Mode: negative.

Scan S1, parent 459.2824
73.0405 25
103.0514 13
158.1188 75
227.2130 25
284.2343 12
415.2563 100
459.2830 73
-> Ion C21H39N4O7-, likely [M-H]- of C21H40N4O7; structure open.
Assigned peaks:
459.2830 C21H39N4O7- (precursor)
415.2563 C19H35N4O6- (loss of C2H4O)
284.2343 C15H30N3O2- (loss of C6H9NO5)
227.2130 C13H27N2O-
158.1188 C8H16NO2-
103.0514 C3H7N2O2-
73.0405 C2H5N2O-

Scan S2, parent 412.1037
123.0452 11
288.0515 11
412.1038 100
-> Ion formula probably C21H18NO8-.
Assigned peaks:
412.1038 C21H18NO8- (precursor)
288.0515 C14H10NO6- (loss of C7H8O2)
123.0452 C7H7O2-

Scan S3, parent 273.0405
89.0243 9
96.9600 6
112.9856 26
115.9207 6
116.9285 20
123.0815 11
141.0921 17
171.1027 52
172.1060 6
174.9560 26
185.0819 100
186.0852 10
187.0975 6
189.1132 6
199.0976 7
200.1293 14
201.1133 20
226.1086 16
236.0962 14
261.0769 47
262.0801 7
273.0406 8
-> By mass alone: 89.0243 C3H5O3-. No confident formula. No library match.
